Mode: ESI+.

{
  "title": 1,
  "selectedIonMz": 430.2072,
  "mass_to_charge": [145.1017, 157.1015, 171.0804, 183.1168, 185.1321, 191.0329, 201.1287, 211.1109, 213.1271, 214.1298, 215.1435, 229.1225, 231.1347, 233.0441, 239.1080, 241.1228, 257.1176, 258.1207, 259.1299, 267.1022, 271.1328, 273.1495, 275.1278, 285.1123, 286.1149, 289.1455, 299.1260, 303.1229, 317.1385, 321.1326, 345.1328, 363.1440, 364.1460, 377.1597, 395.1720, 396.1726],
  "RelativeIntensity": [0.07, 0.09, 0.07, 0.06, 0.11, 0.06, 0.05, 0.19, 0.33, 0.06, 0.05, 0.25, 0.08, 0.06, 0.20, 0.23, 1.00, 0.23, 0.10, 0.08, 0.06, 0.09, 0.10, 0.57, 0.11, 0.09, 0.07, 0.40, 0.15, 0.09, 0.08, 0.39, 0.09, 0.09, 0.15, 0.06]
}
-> Ion C20H32NO9+, likely [M+NH4]+ of C20H28O9; structure open. Elutes at 3.5 min.
Annotated peaks: 145.1017 C11H13+; 157.1015 C12H13+; 171.0804 C12H11O+; 183.1168 C14H15+; 185.1321 C14H17+; 191.0329 C10H7O4+; 211.1109 C15H15O+; 213.1271 C15H17O+; 215.1435 C15H19O+; 229.1225 C15H17O2+; 233.0441 C12H9O5+; 267.1022 C17H15O3+; 271.1328 C17H19O3+; 285.1123 C17H17O4+; 299.1260 C18H19O4+; 303.1229 C17H19O5+; 317.1385 C18H21O5+; 321.1326 C17H21O6+; 345.1328 C19H21O6+ loss of CH11NO3; 363.1440 C19H23O7+ loss of CH9NO2; 377.1597 C20H25O7+ loss of 2 H2O + NH3

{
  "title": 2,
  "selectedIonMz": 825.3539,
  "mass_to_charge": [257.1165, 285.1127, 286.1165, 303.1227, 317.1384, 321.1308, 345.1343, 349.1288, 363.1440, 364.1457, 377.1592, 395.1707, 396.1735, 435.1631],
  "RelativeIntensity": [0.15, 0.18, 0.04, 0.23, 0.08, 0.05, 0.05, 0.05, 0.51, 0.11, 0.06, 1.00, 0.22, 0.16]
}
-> Best ion formula, uncertain: C40H57O18+. Another ion of the same compound would help confirm this. Elutes at 3.5 min.
Annotated peaks: 257.1165 C16H17O3+; 285.1127 C17H17O4+; 303.1227 C17H19O5+; 317.1384 C18H21O5+; 321.1308 C17H21O6+; 345.1343 C19H21O6+; 349.1288 C18H21O7+; 363.1440 C19H23O7+; 377.1592 C20H25O7+; 395.1707 C20H27O8+; 435.1631 C22H27O9+

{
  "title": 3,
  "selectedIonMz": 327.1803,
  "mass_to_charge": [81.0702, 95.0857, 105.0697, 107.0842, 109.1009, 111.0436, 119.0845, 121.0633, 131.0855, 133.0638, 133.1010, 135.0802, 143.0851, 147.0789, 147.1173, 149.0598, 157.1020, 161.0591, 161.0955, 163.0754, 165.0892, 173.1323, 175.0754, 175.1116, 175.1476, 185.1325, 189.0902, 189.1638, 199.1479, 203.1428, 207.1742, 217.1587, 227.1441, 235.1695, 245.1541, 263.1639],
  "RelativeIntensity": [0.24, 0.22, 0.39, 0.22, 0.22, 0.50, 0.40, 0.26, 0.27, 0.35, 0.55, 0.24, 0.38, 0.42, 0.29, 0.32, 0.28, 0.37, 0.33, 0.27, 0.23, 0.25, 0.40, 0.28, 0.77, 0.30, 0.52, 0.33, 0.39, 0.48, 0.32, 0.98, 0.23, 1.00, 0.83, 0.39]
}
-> Ion C17H27O6+, likely [M+H]+ of C17H26O6; structure open. Elutes at 3.5 min.
Annotated peaks: 81.0702 C6H9+; 95.0857 C7H11+; 105.0697 C8H9+; 109.1009 C8H13+; 111.0436 C6H7O2+; 119.0845 C9H11+; 131.0855 C10H11+; 133.0638 C9H9O+; 133.1010 C10H13+; 135.0802 C9H11O+; 143.0851 C11H11+; 147.1173 C11H15+; 149.0598 C9H9O2+; 161.0591 C10H9O2+; 161.0955 C11H13O+; 163.0754 C10H11O2+; 173.1323 C13H17+; 175.0754 C11H11O2+; 175.1116 C12H15O+; 175.1476 C13H19+; 185.1325 C14H17+; 189.1638 C14H21+; 199.1479 C15H19+; 203.1428 C14H19O+; 207.1742 C14H23O+; 217.1587 C15H21O+; 235.1695 C15H23O2+ loss of C2H4O4; 245.1541 C16H21O2+ loss of CH6O4; 263.1639 C16H23O3+ loss of CH2O2 + H2O
Ranked candidates for C17H26O6 [M+H]+: 2-(1-carboxyundec-10-enyl)-5-oxooxolane-2-carboxylic acid, C=CCCCCCCCCC(C(=O)O)C1(C(=O)O)CCC(=O)O1 (0.29); CCCCCCC1C=CC(C(C)C(=O)O)C(C(=O)O)C1C(=O)O (0.04); CCCCCCC1C=CC(CCC(=O)O)C(C(=O)O)C1C(=O)O (0.03); not listed (0.64)

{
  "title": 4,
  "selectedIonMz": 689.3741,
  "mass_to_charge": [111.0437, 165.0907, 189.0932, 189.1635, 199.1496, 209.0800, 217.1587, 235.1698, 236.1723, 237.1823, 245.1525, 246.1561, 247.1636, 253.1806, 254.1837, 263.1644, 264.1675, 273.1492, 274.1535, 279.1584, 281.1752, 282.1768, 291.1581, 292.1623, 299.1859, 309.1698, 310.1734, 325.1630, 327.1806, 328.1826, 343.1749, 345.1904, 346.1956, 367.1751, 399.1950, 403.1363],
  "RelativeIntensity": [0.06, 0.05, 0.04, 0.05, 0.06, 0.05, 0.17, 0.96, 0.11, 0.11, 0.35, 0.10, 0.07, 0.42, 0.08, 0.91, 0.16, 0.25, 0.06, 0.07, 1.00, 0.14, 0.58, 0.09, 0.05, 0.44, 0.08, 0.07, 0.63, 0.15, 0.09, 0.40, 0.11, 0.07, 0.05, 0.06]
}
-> Best ion formula, uncertain: C34H57O14+. Another ion of the same compound would help confirm this. Elutes at 3.6 min.
Annotated peaks: 111.0437 C6H7O2+; 165.0907 C10H13O2+; 189.1635 C14H21+; 209.0800 C11H13O4+; 217.1587 C15H21O+; 235.1698 C15H23O2+; 245.1525 C16H21O2+; 253.1806 C15H25O3+; 263.1644 C16H23O3+; 273.1492 C17H21O3+; 279.1584 C16H23O4+; 281.1752 C16H25O4+; 291.1581 C17H23O4+; 299.1859 C16H27O5+; 309.1698 C17H25O5+; 325.1630 C17H25O6+; 327.1806 C17H27O6+; 343.1749 C17H27O7+; 345.1904 C17H29O7+; 367.1751 C19H27O7+

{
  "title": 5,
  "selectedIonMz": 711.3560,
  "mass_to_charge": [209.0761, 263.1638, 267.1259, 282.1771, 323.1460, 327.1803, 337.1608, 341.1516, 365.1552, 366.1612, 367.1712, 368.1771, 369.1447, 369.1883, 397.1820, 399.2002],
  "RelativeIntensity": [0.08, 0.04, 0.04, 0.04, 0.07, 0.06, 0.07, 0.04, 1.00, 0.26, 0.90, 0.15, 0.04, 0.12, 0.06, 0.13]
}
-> Best ion formula, uncertain: C34H56NaO14+. Another ion of the same compound would help confirm this. Elutes at 3.6 min.
Annotated peaks: 263.1638 C16H23O3+; 323.1460 C15H24NaO6+; 327.1803 C17H27O6+; 337.1608 C16H26NaO6+; 365.1552 C17H26NaO7+; 367.1712 C17H28NaO7+; 397.1820 C18H30NaO8+

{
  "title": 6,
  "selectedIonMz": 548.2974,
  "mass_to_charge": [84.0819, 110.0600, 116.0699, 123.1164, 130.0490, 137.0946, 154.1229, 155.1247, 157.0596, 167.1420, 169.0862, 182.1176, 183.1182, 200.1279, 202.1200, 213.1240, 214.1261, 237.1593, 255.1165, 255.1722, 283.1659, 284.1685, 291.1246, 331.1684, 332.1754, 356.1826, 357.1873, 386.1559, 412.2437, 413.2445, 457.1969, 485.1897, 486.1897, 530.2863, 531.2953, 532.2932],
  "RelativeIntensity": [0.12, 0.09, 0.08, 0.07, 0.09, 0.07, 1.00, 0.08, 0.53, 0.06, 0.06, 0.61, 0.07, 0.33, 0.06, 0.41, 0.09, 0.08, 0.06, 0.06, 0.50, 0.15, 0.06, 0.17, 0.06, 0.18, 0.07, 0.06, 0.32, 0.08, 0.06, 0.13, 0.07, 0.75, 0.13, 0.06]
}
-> Tentative formulas, best first: C28H42N3O8+ (score 0.66, explains 83%). Top candidate: [M+H]+ of C28H41N3O8. Assuming C28H42N3O8+: peaks explained: 530.2863 C28H40N3O7+, 412.2437 C20H34N3O6+, 386.1559 C16H24N3O8+, 283.1659 C14H23N2O4+, 255.1165 C20H15+, 237.1593 C13H21N2O2+, 213.1240 C10H17N2O3+, 200.1279 C10H18NO3+, 182.1176 C10H16NO2+, 169.0862 C9H13O3+, 167.1420 C11H19O+, 157.0596 C6H9N2O3+, 154.1229 C9H16NO+, 130.0490 C5H8NO3+, 123.1164 C9H15+, 116.0699 C5H10NO2+, 110.0600 C6H8NO+. Losses from the precursor: H2O to 530.2863. Elutes at 3.6 min.

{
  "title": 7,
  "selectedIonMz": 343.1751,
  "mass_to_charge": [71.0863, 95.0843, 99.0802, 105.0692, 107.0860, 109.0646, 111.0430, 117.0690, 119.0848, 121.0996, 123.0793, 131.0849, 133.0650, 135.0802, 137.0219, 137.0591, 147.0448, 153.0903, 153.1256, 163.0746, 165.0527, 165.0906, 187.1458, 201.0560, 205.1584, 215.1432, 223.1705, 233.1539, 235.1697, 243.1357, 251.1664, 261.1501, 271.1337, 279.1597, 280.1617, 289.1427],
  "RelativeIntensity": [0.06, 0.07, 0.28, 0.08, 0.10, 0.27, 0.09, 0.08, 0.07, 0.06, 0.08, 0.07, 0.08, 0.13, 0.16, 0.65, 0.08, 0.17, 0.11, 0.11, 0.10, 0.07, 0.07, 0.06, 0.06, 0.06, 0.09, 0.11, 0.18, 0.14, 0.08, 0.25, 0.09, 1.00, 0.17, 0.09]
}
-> Best ion formula, uncertain: C17H27O7+. Elutes at 3.7 min.
Annotated peaks: 71.0863 C5H11+; 99.0802 C6H11O+; 105.0692 C8H9+; 107.0860 C8H11+; 109.0646 C7H9O+; 111.0430 C6H7O2+; 117.0690 C9H9+; 119.0848 C9H11+; 123.0793 C8H11O+; 131.0849 C10H11+; 133.0650 C9H9O+; 135.0802 C9H11O+; 153.0903 C9H13O2+; 163.0746 C10H11O2+; 165.0906 C10H13O2+; 205.1584 C14H21O+; 215.1432 C15H19O+; 233.1539 C15H21O2+; 235.1697 C15H23O2+; 271.1337 C17H19O3+ loss of H8O4; 279.1597 C16H23O4+ loss of CH2O2 + H2O; 289.1427 C17H21O4+ loss of 3 H2O

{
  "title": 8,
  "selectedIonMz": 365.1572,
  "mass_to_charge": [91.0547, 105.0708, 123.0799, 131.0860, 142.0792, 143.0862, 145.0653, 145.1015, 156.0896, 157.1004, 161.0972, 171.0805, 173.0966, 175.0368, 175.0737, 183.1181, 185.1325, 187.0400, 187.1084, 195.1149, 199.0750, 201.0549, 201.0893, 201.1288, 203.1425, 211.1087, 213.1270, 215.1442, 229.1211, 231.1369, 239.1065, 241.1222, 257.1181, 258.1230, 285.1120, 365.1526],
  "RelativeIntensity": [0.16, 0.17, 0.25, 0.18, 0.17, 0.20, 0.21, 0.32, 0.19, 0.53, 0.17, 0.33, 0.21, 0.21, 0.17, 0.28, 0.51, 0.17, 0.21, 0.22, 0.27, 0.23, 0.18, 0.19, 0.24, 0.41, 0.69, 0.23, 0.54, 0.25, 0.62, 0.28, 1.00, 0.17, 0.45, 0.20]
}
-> Fragments with one fitting formula: 157.1004 C12H13+, 145.1015 C11H13+, 131.0860 C10H11+, 91.0547 C7H7+. Elutes at 3.8 min.

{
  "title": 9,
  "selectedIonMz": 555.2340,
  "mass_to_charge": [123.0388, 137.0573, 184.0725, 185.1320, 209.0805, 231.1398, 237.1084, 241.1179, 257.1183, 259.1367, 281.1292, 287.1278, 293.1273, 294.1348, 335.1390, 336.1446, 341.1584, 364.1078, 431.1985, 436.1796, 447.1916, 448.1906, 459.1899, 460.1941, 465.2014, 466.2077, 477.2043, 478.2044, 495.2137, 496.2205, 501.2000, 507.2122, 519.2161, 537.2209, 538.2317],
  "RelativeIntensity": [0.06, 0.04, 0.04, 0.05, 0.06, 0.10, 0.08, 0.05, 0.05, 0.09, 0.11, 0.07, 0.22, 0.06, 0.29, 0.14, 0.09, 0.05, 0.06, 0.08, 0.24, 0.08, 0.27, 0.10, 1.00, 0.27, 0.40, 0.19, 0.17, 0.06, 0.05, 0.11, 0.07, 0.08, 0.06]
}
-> Tentative formulas, best first: C30H39N2O4S2+ (score 0.14, explains 100%). Losses from the precursor: C2H4O2 to 495.2137. Elutes at 3.8 min.

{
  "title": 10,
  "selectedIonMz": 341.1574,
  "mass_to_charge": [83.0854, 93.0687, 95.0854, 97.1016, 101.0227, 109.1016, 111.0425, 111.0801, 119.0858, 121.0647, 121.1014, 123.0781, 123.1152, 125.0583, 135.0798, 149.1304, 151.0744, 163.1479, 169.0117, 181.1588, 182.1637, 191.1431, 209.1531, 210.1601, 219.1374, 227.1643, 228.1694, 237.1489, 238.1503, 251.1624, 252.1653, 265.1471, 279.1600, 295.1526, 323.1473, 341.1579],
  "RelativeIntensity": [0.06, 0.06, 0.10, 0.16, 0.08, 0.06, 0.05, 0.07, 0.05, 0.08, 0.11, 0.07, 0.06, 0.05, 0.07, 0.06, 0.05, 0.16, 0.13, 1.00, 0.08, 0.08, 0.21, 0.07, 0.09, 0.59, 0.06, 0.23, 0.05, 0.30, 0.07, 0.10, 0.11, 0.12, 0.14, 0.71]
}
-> Tentative formulas, best first: C15H26NaO7+ (score 0.36, explains 80%). Losses from the precursor: H2O to 323.1473. Fragments with one fitting formula: 163.1479 C12H19+, 121.1014 C9H13+, 121.0647 C8H9O+, 119.0858 C9H11+, 109.1016 C8H13+, 101.0227 C4H5O3+, 97.1016 C7H13+, 95.0854 C7H11+, 83.0854 C6H11+. Elutes at 3.9 min.

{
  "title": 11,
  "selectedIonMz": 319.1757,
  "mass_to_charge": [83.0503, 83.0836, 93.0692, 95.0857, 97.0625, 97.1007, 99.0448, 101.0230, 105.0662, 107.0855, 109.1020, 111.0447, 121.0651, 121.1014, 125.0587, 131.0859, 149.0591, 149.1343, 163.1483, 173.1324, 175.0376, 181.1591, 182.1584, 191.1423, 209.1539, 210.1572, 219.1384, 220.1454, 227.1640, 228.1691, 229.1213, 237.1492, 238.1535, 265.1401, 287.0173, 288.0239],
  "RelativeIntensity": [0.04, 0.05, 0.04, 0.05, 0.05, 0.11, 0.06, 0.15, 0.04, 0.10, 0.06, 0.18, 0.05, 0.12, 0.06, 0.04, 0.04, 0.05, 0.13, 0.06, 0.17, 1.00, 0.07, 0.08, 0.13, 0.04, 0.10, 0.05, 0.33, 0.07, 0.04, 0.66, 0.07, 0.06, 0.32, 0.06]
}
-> Ion C15H27O7+, likely [M+H]+ of C15H26O7; structure open. Elutes at 3.9 min.
Annotated peaks: 93.0692 C7H9+; 95.0857 C7H11+; 97.1007 C7H13+; 101.0230 C4H5O3+; 107.0855 C8H11+; 111.0447 C6H7O2+; 121.0651 C8H9O+; 121.1014 C9H13+; 125.0587 C7H9O2+; 131.0859 C10H11+; 149.0591 C9H9O2+; 163.1483 C12H19+; 173.1324 C13H17+; 175.0376 C10H7O3+; 181.1591 C12H21O+; 191.1423 C13H19O+; 209.1539 C13H21O2+; 219.1384 C14H19O2+; 227.1640 C13H23O3+ loss of C2H4O4; 229.1213 C15H17O2+ loss of H10O5; 237.1492 C14H21O3+ loss of CH6O4
Ranked candidates for C15H26O7 [M+H]+: 5-hydroxy-4-propylnonane-3,4,5-tricarboxylic acid, CCCC(C(=O)O)C(O)(C(=O)O)C(CCC)(CCC)C(=O)O (0.20); CC(C)C(C(=O)O)C(O)(C(=O)O)C(C(=O)O)(C(C)C)C(C)C (0.05); not listed (0.75)

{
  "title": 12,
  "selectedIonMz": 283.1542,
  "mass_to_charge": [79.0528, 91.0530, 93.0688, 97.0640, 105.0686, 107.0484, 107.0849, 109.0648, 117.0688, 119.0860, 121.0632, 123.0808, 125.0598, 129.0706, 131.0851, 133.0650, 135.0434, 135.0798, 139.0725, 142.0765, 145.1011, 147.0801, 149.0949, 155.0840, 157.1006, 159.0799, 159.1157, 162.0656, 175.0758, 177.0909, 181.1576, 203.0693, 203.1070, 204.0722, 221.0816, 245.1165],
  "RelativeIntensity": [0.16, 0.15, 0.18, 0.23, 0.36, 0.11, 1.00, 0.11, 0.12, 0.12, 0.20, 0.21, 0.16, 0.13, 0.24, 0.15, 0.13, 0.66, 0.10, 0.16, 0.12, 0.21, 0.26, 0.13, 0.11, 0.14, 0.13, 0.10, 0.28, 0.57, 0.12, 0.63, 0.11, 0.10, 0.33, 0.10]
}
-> Ion C15H23O5+, likely [M+H]+ of C15H22O5; structure open. Elutes at 3.9 min.
Annotated peaks: 91.0530 C7H7+; 93.0688 C7H9+; 97.0640 C6H9O+; 107.0484 C7H7O+; 107.0849 C8H11+; 109.0648 C7H9O+; 117.0688 C9H9+; 119.0860 C9H11+; 123.0808 C8H11O+; 125.0598 C7H9O2+; 131.0851 C10H11+; 133.0650 C9H9O+; 135.0434 C8H7O2+; 135.0798 C9H11O+; 142.0765 C11H10+•; 145.1011 C11H13+; 147.0801 C10H11O+; 149.0949 C10H13O+; 157.1006 C12H13+; 159.1157 C12H15+; 177.0909 C11H13O2+; 181.1576 C12H21O+; 203.0693 C12H11O3+ loss of C3H12O2; 203.1070 C13H15O2+ loss of C2H8O3

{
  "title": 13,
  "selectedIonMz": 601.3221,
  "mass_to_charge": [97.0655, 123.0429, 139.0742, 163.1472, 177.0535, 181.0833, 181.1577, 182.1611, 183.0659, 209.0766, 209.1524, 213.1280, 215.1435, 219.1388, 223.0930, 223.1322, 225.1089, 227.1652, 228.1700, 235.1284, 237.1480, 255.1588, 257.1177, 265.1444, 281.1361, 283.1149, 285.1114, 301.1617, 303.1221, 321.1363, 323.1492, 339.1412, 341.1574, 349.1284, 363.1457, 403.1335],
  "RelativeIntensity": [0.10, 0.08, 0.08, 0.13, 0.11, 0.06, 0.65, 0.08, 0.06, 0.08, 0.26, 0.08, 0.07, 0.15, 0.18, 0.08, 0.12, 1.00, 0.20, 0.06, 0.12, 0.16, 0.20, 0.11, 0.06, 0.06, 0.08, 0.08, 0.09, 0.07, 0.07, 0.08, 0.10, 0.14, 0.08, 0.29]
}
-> Best ion formula, uncertain: C30H49O12+. Another ion of the same compound would help confirm this. Elutes at 3.9 min.

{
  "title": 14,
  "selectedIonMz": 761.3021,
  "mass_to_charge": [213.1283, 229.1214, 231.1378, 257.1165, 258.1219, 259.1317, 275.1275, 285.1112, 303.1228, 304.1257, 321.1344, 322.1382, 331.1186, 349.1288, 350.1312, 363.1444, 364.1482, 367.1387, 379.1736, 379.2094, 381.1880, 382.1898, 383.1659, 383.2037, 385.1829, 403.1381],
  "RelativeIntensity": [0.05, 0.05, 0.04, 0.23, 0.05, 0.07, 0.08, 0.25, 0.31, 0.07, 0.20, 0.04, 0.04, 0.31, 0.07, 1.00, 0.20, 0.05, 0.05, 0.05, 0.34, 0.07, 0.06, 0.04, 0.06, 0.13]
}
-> Best ion formula, uncertain: C38H49O16+. Elutes at 4.0 min.
Annotated peaks: 229.1214 C15H17O2+; 231.1378 C15H19O2+; 257.1165 C16H17O3+; 259.1317 C16H19O3+; 275.1275 C16H19O4+; 285.1112 C17H17O4+; 303.1228 C17H19O5+; 331.1186 C18H19O6+; 349.1288 C18H21O7+; 363.1444 C19H23O7+; 367.1387 C18H23O8+; 379.1736 C20H27O7+; 379.2094 C21H31O6+; 381.1880 C20H29O7+; 383.2037 C20H31O7+; 385.1829 C19H29O8+; 403.1381 C21H23O8+

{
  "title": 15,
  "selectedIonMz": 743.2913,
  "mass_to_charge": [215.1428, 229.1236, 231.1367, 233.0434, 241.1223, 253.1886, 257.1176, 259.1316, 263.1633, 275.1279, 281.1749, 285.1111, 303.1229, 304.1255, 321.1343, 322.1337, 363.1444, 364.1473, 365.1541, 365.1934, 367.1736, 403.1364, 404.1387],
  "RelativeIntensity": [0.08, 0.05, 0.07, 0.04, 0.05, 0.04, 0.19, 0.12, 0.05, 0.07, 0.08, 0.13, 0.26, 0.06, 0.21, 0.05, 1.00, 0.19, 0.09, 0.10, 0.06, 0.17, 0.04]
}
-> Tentative formulas, best first: C33H52NaO15S+ (score 0.22, explains 100%). Elutes at 4.0 min.

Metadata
Source: Tetracladium marchalianum
Instrument: impact HD
Preparation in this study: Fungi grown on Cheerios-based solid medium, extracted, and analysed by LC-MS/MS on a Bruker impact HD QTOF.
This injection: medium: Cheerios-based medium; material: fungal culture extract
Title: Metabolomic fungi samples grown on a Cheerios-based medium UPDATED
